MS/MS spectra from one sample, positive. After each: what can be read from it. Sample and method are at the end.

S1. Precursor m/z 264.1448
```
86.0965 = 999 C5H12N+
99.0440 = 354 C5H7O2+
122.0712 = 822
128.1069 = 410 C7H14NO+
132.0291 = 715 C4H6NO4+
200.1280 = 854 C10H18NO3+ loss of CH2O2 + H2O
217.0921 = 537
228.1232 = 654 C11H18NO4+ loss of 2 H2O
246.1340 = 674 C11H20NO5+ loss of H2O
247.1297 = 373
```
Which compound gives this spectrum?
Best ion formula, uncertain: C11H22NO6+. Estimated probability 0.84. Eluted at 0.4 min.

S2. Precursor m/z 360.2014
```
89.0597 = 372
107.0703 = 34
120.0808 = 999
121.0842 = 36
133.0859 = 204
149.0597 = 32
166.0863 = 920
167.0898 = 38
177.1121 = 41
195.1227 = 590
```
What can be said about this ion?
Candidate ion formulas, none certain: C17H30NO7+, score 0.87. Under C17H30NO7+: fragments: 195.1227 C8H19O5+, 177.1121 C8H17O4+, 166.0863 C9H12NO2+, 89.0597 C4H9O2+. Eluted at 0.4 min.

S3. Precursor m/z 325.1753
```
86.0965 = 52 C5H12N+
89.0597 = 51 C4H9O2+
100.0756 = 999 C5H10NO+
120.0808 = 525 C8H10N+
132.1019 = 50 C6H14NO2+
133.0858 = 26
142.0863 = 90 C7H12NO2+
160.0969 = 243 C7H14NO3+
166.0863 = 379 C9H12NO2+
195.1227 = 74 C8H19O5+
```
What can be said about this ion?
Best ion formula, uncertain: C16H25N2O5+. A better scan would help confirm this. Estimated probability 0.71. Eluted at 0.4 min.

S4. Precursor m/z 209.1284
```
59.0496 = 60 C3H7O+
86.0965 = 65 C5H12N+
87.0441 = 196 C4H7O2+
89.0597 = 79
94.0651 = 49 C6H8N+
103.0390 = 218
149.1073 = 54 C9H13N2+ loss of C2H4O2
163.0970 = 69
191.1178 = 113 C11H15N2O+ loss of H2O
209.1285 = 999 precursor
```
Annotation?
Best ion formula, uncertain: C11H17N2O2+. Estimated probability 0.78. Eluted at 0.5 min.

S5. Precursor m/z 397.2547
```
84.0809 = 58 C5H10N+
86.0965 = 557 C5H12N+
120.0808 = 152 C8H10N+
128.1070 = 121 C7H14NO+
132.1019 = 633 C6H14NO2+
145.1336 = 743 C7H17N2O+
147.0587 = 149
157.1337 = 250 C8H17N2O+
203.1392 = 999 C9H19N2O3+
268.0782 = 134
```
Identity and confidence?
Likely formula C8H17N3O2 ([2M+Na]+, ion C16H34N6NaO4+). This ion alone may not settle the call. Estimated probability 0.78. Eluted at 0.5 min.

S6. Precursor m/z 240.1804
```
84.0809 = 290
86.0965 = 285
89.0597 = 710 C4H9O2+
110.0601 = 89
133.0859 = 382
195.1229 = 999 C8H19O5+ loss of C2H7N
216.0543 = 120
222.1604 = 188
223.1088 = 70
223.1437 = 89
```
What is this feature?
Best ion formula, uncertain: C10H26NO5+. Estimated probability 0.82. Eluted at 0.5 min.

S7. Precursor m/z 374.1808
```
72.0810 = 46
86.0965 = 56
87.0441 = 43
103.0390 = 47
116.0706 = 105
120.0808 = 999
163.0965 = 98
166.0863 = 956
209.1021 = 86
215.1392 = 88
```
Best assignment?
Fragments with one fitting formula: 120.0808 C8H10N+, 116.0706 C5H10NO2+, 86.0965 C5H12N+. Commonly read as 120.0808 (phenylalanine immonium), though other structures fit. Eluted at 0.5 min.

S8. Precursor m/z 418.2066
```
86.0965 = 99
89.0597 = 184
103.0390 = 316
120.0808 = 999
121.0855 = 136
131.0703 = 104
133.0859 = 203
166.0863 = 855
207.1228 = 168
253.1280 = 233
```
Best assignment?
Candidate ion formulas, none certain: C19H32NO9+, score 0.76. Under C19H32NO9+: peaks explained: 253.1280 C10H21O7+, 207.1228 C9H19O5+, 166.0863 C9H12NO2+, 131.0703 C6H11O3+, 103.0390 C4H7O3+, 89.0597 C4H9O2+. Eluted at 0.5 min.

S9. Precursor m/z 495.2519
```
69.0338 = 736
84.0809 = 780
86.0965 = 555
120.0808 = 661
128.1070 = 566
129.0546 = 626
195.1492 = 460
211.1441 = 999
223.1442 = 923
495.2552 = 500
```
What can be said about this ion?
Candidate ion formulas, none certain: C25H39N2O6S+, score 0.55. If right, neutral C25H38N2O6S, [M+H]+. Under C25H39N2O6S+: peaks explained: 223.1442 C12H19N2O2+, 211.1441 C11H19N2O2+, 195.1492 C11H19N2O+, 129.0546 C6H9O3+, 128.1070 C7H14NO+, 120.0808 C8H10N+, 86.0965 C5H12N+, 84.0809 C5H10N+, 69.0338 C4H5O+. Eluted at 0.5 min.

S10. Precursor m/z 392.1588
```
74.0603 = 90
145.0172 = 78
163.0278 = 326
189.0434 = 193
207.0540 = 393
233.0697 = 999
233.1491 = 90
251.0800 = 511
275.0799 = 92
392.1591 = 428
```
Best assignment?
Fragments with one fitting formula: 74.0603 C3H8NO+. Eluted at 0.5 min.

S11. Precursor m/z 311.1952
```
72.0446 = 79 C3H6NO+
84.0809 = 76 C5H10N+
86.0965 = 319 C5H12N+
103.1229 = 101 C5H15N2+
104.1070 = 86 C5H14NO+
118.1226 = 329 C6H16NO+
120.0808 = 739 C8H10N+
128.1070 = 403 C7H14NO+
146.1175 = 999 C7H16NO2+
166.0863 = 504 C9H12NO2+
```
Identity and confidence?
Best ion formula, uncertain: C16H27N2O4+. This spectrum alone may not be enough to confirm it. Estimated probability 0.59. Eluted at 0.5 min.

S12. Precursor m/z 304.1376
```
86.0965 = 550 C5H12N+
100.0757 = 999 C5H10NO+
128.1069 = 242 C7H14NO+
145.1335 = 398
146.1175 = 352 C7H16NO2+
160.0968 = 263 C7H14NO3+
208.0968 = 268 C11H14NO3+ loss of C2H8O4
226.1074 = 323 C11H16NO4+ loss of C2H6O3
244.1178 = 563 C11H18NO5+ loss of C2H4O2
304.1382 = 828 precursor
```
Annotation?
Best ion formula, uncertain: C13H22NO7+. Estimated probability 0.67. Eluted at 0.5 min.

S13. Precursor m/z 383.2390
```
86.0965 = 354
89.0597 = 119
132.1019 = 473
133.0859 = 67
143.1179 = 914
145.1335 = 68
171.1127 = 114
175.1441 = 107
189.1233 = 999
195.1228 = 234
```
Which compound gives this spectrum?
Fragments with one fitting formula: 89.0597 C4H9O2+, 86.0965 C5H12N+. Commonly read as 86.0965 (leucine or isoleucine immonium), though other structures fit. Eluted at 0.5 min.

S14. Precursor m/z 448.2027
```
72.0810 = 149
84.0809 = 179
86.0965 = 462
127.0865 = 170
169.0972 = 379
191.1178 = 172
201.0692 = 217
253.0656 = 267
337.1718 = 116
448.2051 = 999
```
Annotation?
Fragments with one fitting formula: 86.0965 C5H12N+, 84.0809 C5H10N+, 72.0810 C4H10N+. Commonly read as 86.0965 (leucine or isoleucine immonium), 84.0809 (lysine or pipecolate immonium), though other structures fit. Candidate ion formulas, none certain: C29H26N3O2+, score 0.23. Eluted at 0.5 min.

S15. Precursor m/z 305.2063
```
72.0446 = 63 C3H6NO+
86.0965 = 242 C5H12N+
100.0756 = 999 C5H10NO+
104.1069 = 72 C5H14NO+
128.1069 = 341 C7H14NO+
142.0863 = 78 C7H12NO2+
145.1335 = 98 C7H17N2O+
146.1175 = 780 C7H16NO2+
160.0968 = 210 C7H14NO3+
244.1176 = 44
```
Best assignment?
Best ion formula, uncertain: C14H29N2O5+. Estimated probability 0.58. Eluted at 0.5 min.

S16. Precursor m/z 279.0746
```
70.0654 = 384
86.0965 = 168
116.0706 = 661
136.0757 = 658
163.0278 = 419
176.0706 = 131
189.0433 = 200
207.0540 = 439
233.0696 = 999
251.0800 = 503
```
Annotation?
Precursor loses CO to 251.0800, CH2O2 to 233.0696. Fragments with one fitting formula: 116.0706 C5H10NO2+, 86.0965 C5H12N+, 70.0654 C4H8N+. Commonly read as 86.0965 (leucine or isoleucine immonium), 70.0654 (proline immonium), though other structures fit. Candidate ion formulas, none certain: C10H16ClN2O5+, score 0.09. Eluted at 0.5 min.

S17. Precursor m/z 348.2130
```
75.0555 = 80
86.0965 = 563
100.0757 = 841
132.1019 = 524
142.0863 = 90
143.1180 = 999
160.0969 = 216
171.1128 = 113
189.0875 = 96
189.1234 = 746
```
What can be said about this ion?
Fragments with one fitting formula: 160.0969 C7H14NO3+, 143.1180 C7H15N2O+, 142.0863 C7H12NO2+, 86.0965 C5H12N+, 75.0555 C2H7N2O+. Commonly read as 86.0965 (leucine or isoleucine immonium), though other structures fit. Candidate ion formulas, none certain: C15H30N3O6+, score 0.37. Eluted at 0.6 min.

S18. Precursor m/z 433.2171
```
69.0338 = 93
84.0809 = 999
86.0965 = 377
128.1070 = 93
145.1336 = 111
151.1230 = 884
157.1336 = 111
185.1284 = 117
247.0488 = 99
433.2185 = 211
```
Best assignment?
Fragments with one fitting formula: 151.1230 C9H15N2+, 145.1336 C7H17N2O+, 86.0965 C5H12N+, 84.0809 C5H10N+, 69.0338 C4H5O+. Commonly read as 86.0965 (leucine or isoleucine immonium), 84.0809 (lysine or pipecolate immonium), though other structures fit. Candidate ion formulas, none certain: C19H33N2O9+, score 0.45. Eluted at 0.6 min.

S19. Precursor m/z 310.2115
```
84.0809 = 121 C5H10N+
86.0965 = 247 C5H12N+
120.0808 = 136 C8H10N+
128.1070 = 112 C7H14NO+
136.0757 = 48 C8H10NO+
146.1176 = 162 C7H16NO2+
166.0862 = 92 C9H12NO2+
183.1130 = 64 C9H15N2O2+
224.1759 = 132 C12H22N3O+ loss of C4H6O2
310.2114 = 999 precursor
```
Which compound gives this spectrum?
Best ion formula, uncertain: C16H28N3O3+. Estimated probability 0.63. Eluted at 0.6 min.

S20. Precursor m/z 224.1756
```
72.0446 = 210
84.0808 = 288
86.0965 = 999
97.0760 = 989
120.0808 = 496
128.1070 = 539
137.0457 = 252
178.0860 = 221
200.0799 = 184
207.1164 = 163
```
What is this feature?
Candidate ion formulas, none certain: C12H22N3O+, score 0.77. If right, neutral C12H21N3O, [M+H]+. Under C12H22N3O+: assigned ions: 128.1070 C7H14NO+, 120.0808 C8H10N+, 97.0760 C5H9N2+, 86.0965 C5H12N+, 84.0808 C5H10N+, 72.0446 C3H6NO+. Eluted at 0.6 min.

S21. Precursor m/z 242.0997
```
83.0605 = 124
84.0809 = 343 C5H10N+
86.0965 = 302 C5H12N+
112.0369 = 114 C3H7NNaO2+
145.1335 = 88
153.0523 = 106 C6H10NaO3+ loss of C3H7NO2
197.1283 = 122
213.1235 = 119
224.0902 = 137 C9H15NNaO4+ loss of H2O
242.1000 = 999 precursor
```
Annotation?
Best ion formula, uncertain: C9H17NNaO5+. Estimated probability 0.69. Eluted at 0.6 min.
Candidates for C9H17NO5 [M+Na]+, with the chance of each: 0.10 pantothenic acid, CC(C)(CO)C(O)C(=O)NCCC(=O)O; 0.90 something else

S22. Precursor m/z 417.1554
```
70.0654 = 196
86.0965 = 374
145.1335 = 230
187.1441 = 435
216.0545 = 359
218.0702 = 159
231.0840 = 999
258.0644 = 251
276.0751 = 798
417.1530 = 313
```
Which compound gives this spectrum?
Fragments with one fitting formula: 86.0965 C5H12N+, 70.0654 C4H8N+. Commonly read as 86.0965 (leucine or isoleucine immonium), 70.0654 (proline immonium), though other structures fit. Eluted at 0.6 min.

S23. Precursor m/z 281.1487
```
72.0810 = 153 C4H10N+
86.0965 = 210 C5H12N+
123.0791 = 181
128.1069 = 69 C7H14NO+
130.0652 = 60 C9H8N+
136.0619 = 77
136.0757 = 360 C8H10NO+
151.1230 = 138 C9H15N2+
176.0706 = 101 C10H10NO2+
281.1489 = 999 precursor
```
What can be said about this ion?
Likely formula C14H20N2O4 ([M+H]+, ion C14H21N2O4+). Estimated probability 0.83. Eluted at 0.6 min.

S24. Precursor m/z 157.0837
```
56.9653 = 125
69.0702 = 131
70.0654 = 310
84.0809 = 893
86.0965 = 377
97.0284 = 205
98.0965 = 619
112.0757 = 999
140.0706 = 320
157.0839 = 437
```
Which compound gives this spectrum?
Fragments with one fitting formula: 84.0809 C5H10N+. Commonly read as 84.0809 (lysine or pipecolate immonium), though other structures fit. Eluted at 0.6 min.

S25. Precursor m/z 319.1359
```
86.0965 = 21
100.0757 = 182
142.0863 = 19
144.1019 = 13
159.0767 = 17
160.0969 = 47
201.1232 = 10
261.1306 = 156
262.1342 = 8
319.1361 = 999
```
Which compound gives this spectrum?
Fragments with one fitting formula: 160.0969 C7H14NO3+, 142.0863 C7H12NO2+, 86.0965 C5H12N+. Eluted at 0.6 min.

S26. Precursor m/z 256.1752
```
89.0597 = 999 C4H9O2+
90.0629 = 24
133.0859 = 581
134.0892 = 20
151.0965 = 50 C6H15O4+
177.1122 = 80 C8H17O4+ loss of C2H9NO2
195.1227 = 38
239.1489 = 473 C10H23O6+ loss of NH3
240.1523 = 28
```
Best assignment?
[M+NH4]+ of C10H22O6; probably pentaethylene glycol, OCCOCCOCCOCCOCCO or a near isomer. Likely class: Organooxygen compounds. Estimated probability 0.75. Eluted at 0.6 min.
Candidates for C10H22O6 [M+NH4]+, with the chance of each: 0.46 pentaethylene glycol, OCCOCCOCCOCCOCCO; 0.54 something else

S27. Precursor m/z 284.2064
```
84.0809 = 55
86.0965 = 68
89.0598 = 899 C4H9O2+
133.0860 = 703
145.1336 = 39
151.0967 = 59 C6H15O4+
177.1123 = 112
195.1231 = 46 C8H19O5+ loss of C4H11NO
239.1490 = 999 C10H23O6+ loss of C2H7N
240.1522 = 59
```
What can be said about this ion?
Tentatively 3,6,9,12,15-Pentaoxaheptadecan-1-ol, CCOCCOCCOCCOCCOCCO (C12H26O6, [M+NH4]+). Likely class: Organooxygen compounds. Estimated probability 0.54. Eluted at 0.6 min.
Candidates for C12H26O6 [M+NH4]+, with the chance of each: 0.54 3,6,9,12,15-Pentaoxaheptadecan-1-ol, CCOCCOCCOCCOCCOCCO; 0.46 something else

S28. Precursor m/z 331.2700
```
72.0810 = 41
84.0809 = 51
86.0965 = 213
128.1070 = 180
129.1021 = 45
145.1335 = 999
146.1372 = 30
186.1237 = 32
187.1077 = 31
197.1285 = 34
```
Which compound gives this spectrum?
Fragments with one fitting formula: 86.0965 C5H12N+, 84.0809 C5H10N+. Commonly read as 86.0965 (leucine or isoleucine immonium), though other structures fit. Candidate ion formulas, none certain: C16H35N4O3+, score 0.22. Eluted at 0.6 min.

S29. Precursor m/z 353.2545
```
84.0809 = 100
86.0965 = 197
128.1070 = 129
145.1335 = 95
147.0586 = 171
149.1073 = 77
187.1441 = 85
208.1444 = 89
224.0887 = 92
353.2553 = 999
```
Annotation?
Fragments with one fitting formula: 149.1073 C9H13N2+, 86.0965 C5H12N+, 84.0809 C5H10N+. Commonly read as 86.0965 (leucine or isoleucine immonium), 84.0809 (lysine or pipecolate immonium), though other structures fit. Eluted at 0.6 min.

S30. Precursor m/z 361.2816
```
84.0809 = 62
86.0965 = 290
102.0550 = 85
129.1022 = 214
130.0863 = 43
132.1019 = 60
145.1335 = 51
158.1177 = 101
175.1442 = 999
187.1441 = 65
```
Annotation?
Fragments with one fitting formula: 158.1177 C8H16NO2+, 102.0550 C4H8NO2+, 86.0965 C5H12N+, 84.0809 C5H10N+. Commonly read as 86.0965 (leucine or isoleucine immonium), though other structures fit. Eluted at 0.6 min.

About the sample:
Organism: Homo sapiens
MS platform: Q Exactive
Study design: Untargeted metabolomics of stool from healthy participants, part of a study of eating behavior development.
Clinical group: healthy
Extract: ethanol-water (9:1)
Method: C18 RP-UHPLC, Q Exactive, positive mode
Material: stool
Project: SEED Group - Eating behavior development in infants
Keywords: Metabolomics
